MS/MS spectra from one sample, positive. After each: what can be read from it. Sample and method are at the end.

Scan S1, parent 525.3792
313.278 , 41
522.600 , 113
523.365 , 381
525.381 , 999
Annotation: Ion formula probably C28H54NaO7+. A better scan would help confirm this. RT 516 s.

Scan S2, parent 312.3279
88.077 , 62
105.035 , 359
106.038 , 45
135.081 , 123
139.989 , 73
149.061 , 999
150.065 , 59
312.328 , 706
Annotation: Ion formula C20H42NO+; adduct and structure open. A better scan would help confirm this. RT 535 s.

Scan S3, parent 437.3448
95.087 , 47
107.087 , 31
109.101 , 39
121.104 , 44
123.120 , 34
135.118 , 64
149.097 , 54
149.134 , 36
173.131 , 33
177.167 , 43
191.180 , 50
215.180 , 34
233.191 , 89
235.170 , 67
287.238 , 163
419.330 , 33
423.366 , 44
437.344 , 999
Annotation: Likely formula C30H44O2 ([M+H]+, ion C30H45O2+). A better scan would help confirm this. Estimated probability 0.70. RT 536 s.
Peak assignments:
- m/z 95.087 C7H11+
- m/z 107.087 C8H11+
- m/z 109.101 C8H13+
- m/z 135.118 C10H15+
- m/z 149.097 C10H13O+
- m/z 149.134 C11H17+
- m/z 191.180 C14H23+
- m/z 215.180 C16H23+
- m/z 233.191 C16H25O+
- m/z 235.170 C15H23O2+
- m/z 287.238 C20H31O+
- m/z 419.330 C30H43O+ loss of H2O
- m/z 437.344 C30H45O2+ (precursor)
Possible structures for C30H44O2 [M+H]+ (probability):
- CC1CCC2(C)CCC3(C)C(=CC(=O)C4C5(C)C=CC(=O)C(C)(C)C5CCC43C)C2C1C (in silico), p=0.10
- CC1(C)CCC2(C)CCC3(C)C(=CC(=O)C4C5(C)C=CC(=O)C(C)(C)C5CCC43C)C2C1 (in silico), p=0.09
- something else, p=0.81

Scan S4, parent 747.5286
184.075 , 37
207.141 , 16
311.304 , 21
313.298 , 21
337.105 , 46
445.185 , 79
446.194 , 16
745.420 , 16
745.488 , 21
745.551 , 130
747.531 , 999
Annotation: Ion formula C38H76NaO12+; adduct and structure open. Another ion of the same compound would help confirm this. RT 537 s.

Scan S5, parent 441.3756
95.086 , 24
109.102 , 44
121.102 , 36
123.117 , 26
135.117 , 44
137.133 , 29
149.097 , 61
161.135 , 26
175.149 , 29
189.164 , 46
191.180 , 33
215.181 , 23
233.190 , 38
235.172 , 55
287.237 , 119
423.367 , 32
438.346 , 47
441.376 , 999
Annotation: Likely formula C30H48O2 ([M+H]+, ion C30H49O2+). A better scan would help confirm this. Estimated probability 0.91. RT 538 s.
Peak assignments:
- m/z 95.086 C7H11+
- m/z 109.102 C8H13+
- m/z 121.102 C9H13+
- m/z 123.117 C9H15+
- m/z 135.117 C10H15+
- m/z 137.133 C10H17+
- m/z 149.097 C10H13O+
- m/z 175.149 C13H19+
- m/z 189.164 C14H21+
- m/z 191.180 C14H23+
- m/z 215.181 C16H23+
- m/z 233.190 C16H25O+
- m/z 287.237 C20H31O+
- m/z 423.367 C30H47O+ loss of H2O
- m/z 441.376 C30H49O2+ (precursor)
Possible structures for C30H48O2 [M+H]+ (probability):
- 11-oxo-alpha-amyrin, CC1CCC2(C)CCC3(C)C(=CC(=O)C4C5(C)CCC(O)C(C)(C)C5CCC43C)C2C1C, p=0.26
- 11-oxo-beta-amyrin, CC1(C)CCC2(C)CCC3(C)C(=CC(=O)C4C5(C)CCC(O)C(C)(C)C5CCC43C)C2C1, p=0.18
- something else, p=0.56

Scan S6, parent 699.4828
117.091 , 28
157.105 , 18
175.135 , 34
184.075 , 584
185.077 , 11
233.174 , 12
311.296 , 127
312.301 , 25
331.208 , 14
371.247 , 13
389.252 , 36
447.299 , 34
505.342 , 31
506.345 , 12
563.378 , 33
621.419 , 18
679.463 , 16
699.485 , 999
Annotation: Ion formula probably C38H69NO8P+. What was isolated is the M+1 isotope of that ion. Estimated probability 0.52. RT 540 s.

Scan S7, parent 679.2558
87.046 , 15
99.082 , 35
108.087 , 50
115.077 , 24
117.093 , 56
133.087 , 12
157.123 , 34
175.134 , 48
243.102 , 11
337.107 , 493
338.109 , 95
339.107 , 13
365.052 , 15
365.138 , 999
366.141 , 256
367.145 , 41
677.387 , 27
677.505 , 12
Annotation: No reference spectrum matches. Formula candidates: C40H39O10+ (86% of fragment height). Low-mass fragments fit 117.093 C6H13O2+. RT 542 s.

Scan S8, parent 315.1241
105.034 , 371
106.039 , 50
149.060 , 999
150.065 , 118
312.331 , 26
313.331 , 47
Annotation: Likely Diethylene glycol dibenzoate, O=C(OCCOCCOC(=O)c1ccccc1)c1ccccc1 or a close isomer (C18H18O5, [M+H]+). Estimated probability 0.89. RT 544 s.
Peak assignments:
- m/z 105.034 C7H5O+
- m/z 149.060 C9H9O2+
Possible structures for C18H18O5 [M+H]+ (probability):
- Diethylene glycol dibenzoate, O=C(OCCOCCOC(=O)c1ccccc1)c1ccccc1, p=0.42
- something else, p=0.58

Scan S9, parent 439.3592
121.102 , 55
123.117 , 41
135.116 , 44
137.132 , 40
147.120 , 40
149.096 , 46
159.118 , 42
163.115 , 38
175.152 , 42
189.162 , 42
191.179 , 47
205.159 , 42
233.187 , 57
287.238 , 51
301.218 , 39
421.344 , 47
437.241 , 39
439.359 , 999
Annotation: Ion formula C30H47O2+; adduct and structure open. Estimated probability 0.96. RT 548 s.
Peak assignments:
- m/z 121.102 C9H13+
- m/z 123.117 C9H15+
- m/z 135.116 C10H15+
- m/z 137.132 C10H17+
- m/z 149.096 C10H13O+
- m/z 159.118 C12H15+
- m/z 191.179 C14H23+
- m/z 205.159 C14H21O+
- m/z 287.238 C20H31O+
- m/z 301.218 C20H29O2+
- m/z 421.344 C30H45O+ loss of H2O
- m/z 439.359 C30H47O2+ (precursor)
Possible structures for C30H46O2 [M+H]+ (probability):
- CC1CCC2(C)CCC3(C)C(=CC(=O)C4C5(C)CCC(=O)C(C)(C)C5CCC43C)C2C1C, p=0.13
- CC1(C)C=C2C3CC(=O)C4C5(C)CCC(=O)C(C)(C)C5CCC4(C)C3(C)CCC2(C)CC1, p=0.04
- Olean-12-ene-3,11-dione, CC1(C)CCC2(C)CCC3(C)C(=CC(=O)C4C5(C)CCC(=O)C(C)(C)C5CCC43C)C2C1, p=0.04
- something else, p=0.79

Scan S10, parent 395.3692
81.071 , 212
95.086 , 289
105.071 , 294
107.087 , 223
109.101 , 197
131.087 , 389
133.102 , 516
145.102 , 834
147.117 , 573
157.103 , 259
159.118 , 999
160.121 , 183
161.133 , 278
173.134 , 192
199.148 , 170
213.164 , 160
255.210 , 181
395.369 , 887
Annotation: Ion formula probably C29H47+. Estimated probability 0.88. RT 555 s.
Peak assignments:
- m/z 81.071 C6H9+
- m/z 95.086 C7H11+
- m/z 105.071 C8H9+
- m/z 107.087 C8H11+
- m/z 109.101 C8H13+
- m/z 131.087 C10H11+
- m/z 133.102 C10H13+
- m/z 145.102 C11H13+
- m/z 147.117 C11H15+
- m/z 157.103 C12H13+
- m/z 159.118 C12H15+
- m/z 161.133 C12H17+
- m/z 173.134 C13H17+
- m/z 199.148 C15H19+
- m/z 213.164 C16H21+
- m/z 255.210 C19H27+
- m/z 395.369 C29H47+ (precursor)
Possible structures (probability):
- Ikshusterol, CCC(CCC(C)C1CCC2C3C(O)C=C4CC(O)CCC4(C)C3CCC12C)C(C)C as [M+H-2H2O]+, p=0.19
- Stigmast-4-ene-3,6-diol, CCC(CCC(C)C1CCC2C3CC(O)C4=CC(O)CCC4(C)C3CCC12C)C(C)C as [M+H-2H2O]+, p=0.04
- CCC(CCC(C)C1CCC2C3C=CC4=CC=CCC4(C)C3CCC12C)C(C)C as [M+H]+, p=0.04
- something else, p=0.73

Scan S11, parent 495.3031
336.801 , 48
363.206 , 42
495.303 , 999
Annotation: Ion formula C29H45NaO3P+; adduct and structure open. Another ion of the same compound would help confirm this. RT 559 s.

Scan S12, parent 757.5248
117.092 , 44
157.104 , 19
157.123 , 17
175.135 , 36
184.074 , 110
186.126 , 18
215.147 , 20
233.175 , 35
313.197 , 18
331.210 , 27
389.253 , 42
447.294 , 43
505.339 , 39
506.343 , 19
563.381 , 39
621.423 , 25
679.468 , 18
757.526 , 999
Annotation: Ion formula probably C42H75N2NaO6P+. Another ion of the same compound would help confirm this. Estimated probability 0.82. RT 564 s.
Peak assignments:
- m/z 117.092 C6H13O2+
- m/z 157.123 C9H17O2+
- m/z 175.135 C9H19O3+
- m/z 186.126 C11H17NNa+
- m/z 389.253 C17H39N2NaO4P+
- m/z 447.294 C20H45N2NaO5P+
- m/z 757.526 C42H75N2NaO6P+ (precursor)

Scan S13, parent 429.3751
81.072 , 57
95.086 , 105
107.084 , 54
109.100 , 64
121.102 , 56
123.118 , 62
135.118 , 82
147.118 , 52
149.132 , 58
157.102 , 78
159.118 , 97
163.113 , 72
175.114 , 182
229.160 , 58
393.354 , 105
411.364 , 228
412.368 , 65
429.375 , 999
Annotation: Tentatively CCC(CCC(C)C1CCC2C3C(=O)C=C4CC(O)CCC4(C)C3CCC12C)C(C)C or a related isomer (C29H48O2, [M+H]+). Estimated probability 0.50. RT 566 s.
Peak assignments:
- m/z 81.072 C6H9+
- m/z 95.086 C7H11+
- m/z 107.084 C8H11+
- m/z 109.100 C8H13+
- m/z 121.102 C9H13+
- m/z 123.118 C9H15+
- m/z 135.118 C10H15+
- m/z 147.118 C11H15+
- m/z 149.132 C11H17+
- m/z 157.102 C12H13+
- m/z 159.118 C12H15+
- m/z 163.113 C11H15O+
- m/z 175.114 C12H15O+
- m/z 229.160 C16H21O+
- m/z 393.354 C29H45+ loss of 2 H2O
- m/z 411.364 C29H47O+ loss of H2O
- m/z 429.375 C29H49O2+ (precursor)
Possible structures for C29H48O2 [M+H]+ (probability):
- CCC(CCC(C)C1CCC2C3C(=O)C=C4CC(O)CCC4(C)C3CCC12C)C(C)C, p=0.24
- 6alpha-hydroxystigmast-4-en-3-one, CCC(CCC(C)C1CCC2C3CC(O)C4=CC(=O)CCC4(C)C3CCC12C)C(C)C, p=0.10
- CCC(CCC(C)C1CCC2C3C(C=O)=C4CC(O)CCC4(C)C3CCC12C)C(C)C, p=0.05
- something else, p=0.61

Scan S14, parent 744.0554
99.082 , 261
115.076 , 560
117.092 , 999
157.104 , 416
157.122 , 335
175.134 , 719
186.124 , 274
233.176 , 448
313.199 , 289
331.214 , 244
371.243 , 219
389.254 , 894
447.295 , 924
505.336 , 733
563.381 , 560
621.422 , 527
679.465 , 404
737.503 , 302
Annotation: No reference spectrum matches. No confident formula. Low-mass fragments fit 99.082 C6H11O+. RT 568 s.

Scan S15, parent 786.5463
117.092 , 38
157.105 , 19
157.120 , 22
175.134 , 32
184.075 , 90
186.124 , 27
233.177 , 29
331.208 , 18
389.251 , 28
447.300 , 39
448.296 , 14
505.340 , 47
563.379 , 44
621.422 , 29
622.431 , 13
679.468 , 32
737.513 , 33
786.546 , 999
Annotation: Ion formula probably C44H78NNaO7P+. Another ion of the same compound would help confirm this. Estimated probability 0.76. RT 575 s.
Peak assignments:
- m/z 117.092 C6H13O2+
- m/z 175.134 C9H19O3+
- m/z 233.177 C12H25O4+
- m/z 621.422 C34H63NaO6P+
- m/z 786.546 C44H78NNaO7P+ (precursor)

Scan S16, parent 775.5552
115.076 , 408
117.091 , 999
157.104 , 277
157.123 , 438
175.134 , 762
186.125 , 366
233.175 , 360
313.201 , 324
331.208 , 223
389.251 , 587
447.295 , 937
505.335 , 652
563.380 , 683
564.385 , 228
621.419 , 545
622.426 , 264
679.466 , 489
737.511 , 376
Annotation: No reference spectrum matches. No confident formula. RT 577 s.

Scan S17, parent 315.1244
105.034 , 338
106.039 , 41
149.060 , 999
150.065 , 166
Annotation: Likely Diethylene glycol dibenzoate, O=C(OCCOCCOC(=O)c1ccccc1)c1ccccc1 or a close isomer (C18H18O5, [M+H]+). Estimated probability 0.89. RT 579 s.
Peak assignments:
- m/z 105.034 C7H5O+
- m/z 149.060 C9H9O2+
Possible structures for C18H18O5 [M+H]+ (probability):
- Diethylene glycol dibenzoate, O=C(OCCOCCOC(=O)c1ccccc1)c1ccccc1, p=0.42
- something else, p=0.58

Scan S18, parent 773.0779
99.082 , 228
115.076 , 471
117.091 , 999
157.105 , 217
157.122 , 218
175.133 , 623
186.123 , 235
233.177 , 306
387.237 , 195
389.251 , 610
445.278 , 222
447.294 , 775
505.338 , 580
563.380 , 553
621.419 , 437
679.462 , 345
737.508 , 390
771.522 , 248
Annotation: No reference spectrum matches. No confident formula. Low-mass fragments fit 99.082 C6H11O+. RT 581 s.

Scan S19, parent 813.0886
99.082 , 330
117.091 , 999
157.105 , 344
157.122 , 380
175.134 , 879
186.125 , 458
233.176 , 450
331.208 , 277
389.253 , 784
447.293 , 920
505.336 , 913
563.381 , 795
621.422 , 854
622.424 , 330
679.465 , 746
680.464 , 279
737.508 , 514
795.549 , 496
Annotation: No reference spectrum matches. No confident formula. Low-mass fragments fit 99.082 C6H11O+. RT 590 s.

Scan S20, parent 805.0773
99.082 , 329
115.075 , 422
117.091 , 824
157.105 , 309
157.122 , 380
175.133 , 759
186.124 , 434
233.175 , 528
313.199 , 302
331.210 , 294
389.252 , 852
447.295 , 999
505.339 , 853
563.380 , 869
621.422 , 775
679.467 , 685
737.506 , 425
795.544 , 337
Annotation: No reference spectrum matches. No confident formula. RT 592 s.

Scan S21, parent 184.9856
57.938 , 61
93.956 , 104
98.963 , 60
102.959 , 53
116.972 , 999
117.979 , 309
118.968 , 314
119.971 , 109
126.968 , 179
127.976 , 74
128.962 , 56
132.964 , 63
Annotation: Likely inorganic or metal-containing ion. Estimated probability 0.80. RT 601 s.

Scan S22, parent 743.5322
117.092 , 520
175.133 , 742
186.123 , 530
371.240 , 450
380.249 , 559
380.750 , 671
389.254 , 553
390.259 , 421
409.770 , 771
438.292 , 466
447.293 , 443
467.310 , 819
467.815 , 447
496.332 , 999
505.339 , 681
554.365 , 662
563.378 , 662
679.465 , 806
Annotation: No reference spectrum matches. No confident formula. RT 621 s.

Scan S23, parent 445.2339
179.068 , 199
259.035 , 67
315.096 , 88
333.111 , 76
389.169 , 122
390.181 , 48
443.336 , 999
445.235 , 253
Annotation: Ion formula probably C20H39NaO7P+. Much of the strong signal is not assigned to this ion. RT 633 s.

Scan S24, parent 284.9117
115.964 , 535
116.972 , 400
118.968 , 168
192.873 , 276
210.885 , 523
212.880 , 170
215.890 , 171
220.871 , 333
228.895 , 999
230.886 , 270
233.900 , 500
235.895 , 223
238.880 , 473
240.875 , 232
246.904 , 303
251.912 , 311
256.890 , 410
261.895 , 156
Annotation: Likely inorganic or metal-containing ion. Estimated probability 0.80. RT 644 s.

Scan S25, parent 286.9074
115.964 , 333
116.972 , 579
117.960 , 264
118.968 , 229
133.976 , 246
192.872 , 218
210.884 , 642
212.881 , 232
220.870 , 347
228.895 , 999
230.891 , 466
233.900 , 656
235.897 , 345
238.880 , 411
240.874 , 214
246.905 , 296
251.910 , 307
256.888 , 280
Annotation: Likely inorganic or metal-containing ion. Estimated probability 0.80. RT 654 s.

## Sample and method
Organism or sample type: Homo sapiens
Instrument: maXis
Preparation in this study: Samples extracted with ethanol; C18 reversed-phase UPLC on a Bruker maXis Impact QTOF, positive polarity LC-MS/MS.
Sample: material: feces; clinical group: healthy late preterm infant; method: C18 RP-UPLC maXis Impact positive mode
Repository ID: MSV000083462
